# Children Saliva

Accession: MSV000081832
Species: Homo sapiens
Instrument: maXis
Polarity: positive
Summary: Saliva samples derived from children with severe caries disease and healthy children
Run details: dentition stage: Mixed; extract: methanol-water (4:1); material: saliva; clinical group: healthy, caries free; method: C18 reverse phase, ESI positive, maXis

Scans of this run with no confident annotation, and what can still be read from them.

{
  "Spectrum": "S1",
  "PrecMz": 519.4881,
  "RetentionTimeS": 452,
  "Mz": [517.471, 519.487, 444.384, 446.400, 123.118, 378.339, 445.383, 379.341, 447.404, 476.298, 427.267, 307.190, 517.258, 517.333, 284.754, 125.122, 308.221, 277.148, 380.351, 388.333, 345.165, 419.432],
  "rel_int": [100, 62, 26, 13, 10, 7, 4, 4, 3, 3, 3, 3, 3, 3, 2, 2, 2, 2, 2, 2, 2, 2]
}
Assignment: Tentative composition C33H63N2O2+. This scan alone may not settle the call.

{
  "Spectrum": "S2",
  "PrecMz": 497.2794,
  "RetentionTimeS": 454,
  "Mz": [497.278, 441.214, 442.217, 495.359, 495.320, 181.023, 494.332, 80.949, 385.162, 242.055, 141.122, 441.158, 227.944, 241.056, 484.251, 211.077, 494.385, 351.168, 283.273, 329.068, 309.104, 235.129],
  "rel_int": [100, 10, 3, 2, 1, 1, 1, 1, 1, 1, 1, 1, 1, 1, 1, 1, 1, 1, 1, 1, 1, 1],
  "ion": ["C28H43NaO4P+ precursor", "C24H35NaO4P+ loss of C4H8", "", "", "", "", "", "", "", "", "", "", "", "", "", "", "", "C17H29NaO4P+ loss of C11H14", "", "", "", ""]
}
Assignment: [M+Na]+ of C28H43O4P; best candidate, uncertain: bis(2,4-ditert-butylphenyl) hydrogen phosphate, CC(C)(C)c1ccc(OP(=O)(O)Oc2ccc(C(C)(C)C)cc2C(C)(C)C)c(C(C)(C)C)c1. Class: Organic phosphoric acids and derivatives. This ion alone may not settle the call.

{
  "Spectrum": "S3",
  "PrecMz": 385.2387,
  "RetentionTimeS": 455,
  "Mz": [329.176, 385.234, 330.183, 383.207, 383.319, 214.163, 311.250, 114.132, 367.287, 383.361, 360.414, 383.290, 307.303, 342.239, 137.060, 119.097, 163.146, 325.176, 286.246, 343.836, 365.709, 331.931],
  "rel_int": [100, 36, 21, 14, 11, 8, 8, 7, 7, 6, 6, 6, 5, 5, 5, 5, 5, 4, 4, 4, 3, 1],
  "ion": ["C20H25O4+ loss of C4H8", "C24H33O4+ precursor", "C20H26O4+•", "", "", "", "", "", "", "", "", "", "", "", "C8H9O2+", "", "", "", "", "", "", ""]
}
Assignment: Tentative composition C24H33O4+. This scan alone may not settle the call.

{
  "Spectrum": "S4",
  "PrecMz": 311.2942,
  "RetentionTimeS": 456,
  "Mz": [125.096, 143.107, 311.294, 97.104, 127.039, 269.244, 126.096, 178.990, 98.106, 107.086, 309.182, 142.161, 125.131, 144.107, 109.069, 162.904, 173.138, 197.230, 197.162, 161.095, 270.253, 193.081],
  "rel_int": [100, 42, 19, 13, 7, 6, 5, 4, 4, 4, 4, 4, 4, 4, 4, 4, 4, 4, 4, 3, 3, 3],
  "ion": ["C8H13O+ loss of C12H26O", "C8H15O2+ loss of C12H24", "C20H39O2+ precursor", "", "", "", "", "", "", "C8H11+", "", "", "", "", "", "", "", "", "", "", "", ""]
}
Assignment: Likely formula C20H38O2 ([M+H]+, ion C20H39O2+). This scan alone may not settle the call.

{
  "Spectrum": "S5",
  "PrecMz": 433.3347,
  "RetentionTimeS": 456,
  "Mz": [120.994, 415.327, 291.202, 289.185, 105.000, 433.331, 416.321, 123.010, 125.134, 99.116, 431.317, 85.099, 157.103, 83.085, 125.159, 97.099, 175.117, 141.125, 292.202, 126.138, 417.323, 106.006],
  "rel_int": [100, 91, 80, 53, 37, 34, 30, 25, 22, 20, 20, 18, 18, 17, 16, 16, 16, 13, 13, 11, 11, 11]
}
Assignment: Fragments with one fitting formula: 99.116 C7H15+, 83.085 C6H11+. Formula: undetermined. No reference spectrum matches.

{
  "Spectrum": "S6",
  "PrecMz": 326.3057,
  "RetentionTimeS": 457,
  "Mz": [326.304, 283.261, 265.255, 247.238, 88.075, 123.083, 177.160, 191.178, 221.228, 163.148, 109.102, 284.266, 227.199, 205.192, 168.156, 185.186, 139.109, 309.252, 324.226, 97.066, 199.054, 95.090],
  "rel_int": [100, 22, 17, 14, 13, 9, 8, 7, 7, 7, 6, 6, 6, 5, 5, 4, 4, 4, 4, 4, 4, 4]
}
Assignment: Composition C20H40NO2+; not identified further.

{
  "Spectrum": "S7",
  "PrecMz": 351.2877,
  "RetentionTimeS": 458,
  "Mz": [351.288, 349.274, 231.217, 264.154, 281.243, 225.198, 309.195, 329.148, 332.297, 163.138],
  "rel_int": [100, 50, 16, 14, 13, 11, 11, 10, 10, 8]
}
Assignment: Tentative composition C20H40NaO3+. This ion alone may not settle the call.

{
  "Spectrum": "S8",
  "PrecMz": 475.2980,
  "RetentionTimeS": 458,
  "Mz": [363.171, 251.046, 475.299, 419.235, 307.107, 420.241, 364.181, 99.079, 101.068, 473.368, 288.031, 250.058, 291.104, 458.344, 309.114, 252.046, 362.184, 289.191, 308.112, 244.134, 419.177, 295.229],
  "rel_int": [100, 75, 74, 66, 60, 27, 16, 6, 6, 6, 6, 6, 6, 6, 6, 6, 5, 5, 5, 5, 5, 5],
  "ion": ["C20H28O4P+ loss of C8H16", "C12H12O4P+", "C28H44O4P+ precursor", "C24H36O4P+ loss of C4H8", "C16H20O4P+ loss of C12H24", "", "C20H29O4P+•", "", "", "", "", "", "", "", "", "", "", "C15H30O3P+ loss of C13H14O", "", "", "", ""]
}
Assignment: [M+H]+ of C28H43O4P; best candidate, uncertain: bis(2,4-ditert-butylphenyl) hydrogen phosphate, CC(C)(C)c1ccc(OP(=O)(O)Oc2ccc(C(C)(C)C)cc2C(C)(C)C)c(C(C)(C)C)c1.
Chance of each structure for C28H43O4P [M+H]+: bis(2,4-ditert-butylphenyl) hydrogen phosphate, CC(C)(C)c1ccc(OP(=O)(O)Oc2ccc(C(C)(C)C)cc2C(C)(C)C)c(C(C)(C)C)c1, p=54%; bis(3,5-ditert-butylphenyl) hydrogen phosphate, CC(C)(C)c1cc(OP(=O)(O)Oc2cc(C(C)(C)C)cc(C(C)(C)C)c2)cc(C(C)(C)C)c1, p=4%; none of these, p=42%

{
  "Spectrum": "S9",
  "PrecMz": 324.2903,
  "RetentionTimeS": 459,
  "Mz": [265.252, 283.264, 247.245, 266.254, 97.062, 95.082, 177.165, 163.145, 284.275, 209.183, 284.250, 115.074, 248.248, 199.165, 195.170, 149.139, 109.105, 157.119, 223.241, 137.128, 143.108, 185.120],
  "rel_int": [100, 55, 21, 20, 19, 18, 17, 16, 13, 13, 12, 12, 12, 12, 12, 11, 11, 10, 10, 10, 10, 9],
  "ion": ["C18H33O+ loss of C2H5NO", "C18H35O2+ loss of C2H3N", "", "", "", "", "C13H21+ loss of C7H17NO2", "", "", "", "", "C6H11O2+", "", "", "", "", "", "", "C16H31+ loss of C4H7NO2", "", "", ""]
}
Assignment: Tentative composition C20H38NO2+. This ion alone may not settle the call.

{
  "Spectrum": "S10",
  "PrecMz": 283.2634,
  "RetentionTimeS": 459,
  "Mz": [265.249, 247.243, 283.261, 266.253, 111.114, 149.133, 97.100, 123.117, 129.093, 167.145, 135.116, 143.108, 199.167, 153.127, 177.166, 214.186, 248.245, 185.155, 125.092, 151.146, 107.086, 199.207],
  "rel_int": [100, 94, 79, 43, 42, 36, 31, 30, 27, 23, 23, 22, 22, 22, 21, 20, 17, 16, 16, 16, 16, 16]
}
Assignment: Composition C18H35O2+; not identified further. This scan alone may not settle the call.

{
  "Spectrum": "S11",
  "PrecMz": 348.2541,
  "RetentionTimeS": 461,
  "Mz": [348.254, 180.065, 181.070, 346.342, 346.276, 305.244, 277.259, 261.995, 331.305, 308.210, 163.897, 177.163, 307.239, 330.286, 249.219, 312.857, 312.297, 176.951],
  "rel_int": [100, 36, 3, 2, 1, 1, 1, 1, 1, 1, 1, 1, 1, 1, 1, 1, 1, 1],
  "ion": ["C21H34NO3+ precursor", "C9H10NO3+ loss of C12H24", "", "", "", "", "", "", "", "", "", "", "", "", "", "", "", ""]
}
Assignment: Tentative composition C21H34NO3+. This scan alone may not settle the call.

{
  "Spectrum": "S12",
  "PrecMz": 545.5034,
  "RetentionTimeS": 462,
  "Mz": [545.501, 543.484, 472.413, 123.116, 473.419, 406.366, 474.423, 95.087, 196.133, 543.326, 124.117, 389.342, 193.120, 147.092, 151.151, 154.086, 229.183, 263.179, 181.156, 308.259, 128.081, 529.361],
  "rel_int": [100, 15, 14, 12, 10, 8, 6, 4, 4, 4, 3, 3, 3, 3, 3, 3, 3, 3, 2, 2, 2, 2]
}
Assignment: Fragments with one fitting formula: 147.092 C9H11N2+, 95.087 C7H11+. Ranked ion formulas (unconfirmed): C35H65N2O2+ (score 0.33, explains 71%). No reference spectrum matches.

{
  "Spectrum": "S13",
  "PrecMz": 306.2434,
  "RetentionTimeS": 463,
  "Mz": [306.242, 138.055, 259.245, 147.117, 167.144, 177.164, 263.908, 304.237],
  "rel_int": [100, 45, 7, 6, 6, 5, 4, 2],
  "ion": ["C19H32NO2+ precursor", "C7H8NO2+ loss of C12H24", "", "C11H15+ loss of C8H17NO2", "", "C13H21+ loss of C6H11NO2", "", ""]
}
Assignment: Tentative composition C19H32NO2+.

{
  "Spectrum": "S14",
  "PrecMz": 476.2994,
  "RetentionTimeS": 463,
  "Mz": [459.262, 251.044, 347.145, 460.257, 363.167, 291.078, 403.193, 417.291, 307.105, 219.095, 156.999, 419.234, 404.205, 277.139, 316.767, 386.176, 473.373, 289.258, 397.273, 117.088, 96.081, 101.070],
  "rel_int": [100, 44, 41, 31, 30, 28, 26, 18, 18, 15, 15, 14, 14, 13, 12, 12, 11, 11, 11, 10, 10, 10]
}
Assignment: Tentative composition C28H44O4P+. What was isolated is the M+1 isotope of that ion.

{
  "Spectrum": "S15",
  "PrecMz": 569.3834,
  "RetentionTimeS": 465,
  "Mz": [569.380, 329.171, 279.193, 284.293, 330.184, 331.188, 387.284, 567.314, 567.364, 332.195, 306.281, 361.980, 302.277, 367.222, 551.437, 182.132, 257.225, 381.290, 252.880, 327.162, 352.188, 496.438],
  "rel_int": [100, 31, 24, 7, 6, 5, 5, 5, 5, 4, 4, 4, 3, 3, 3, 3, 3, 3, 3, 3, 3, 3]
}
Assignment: Tentative composition C35H53O6+. This scan alone may not settle the call.
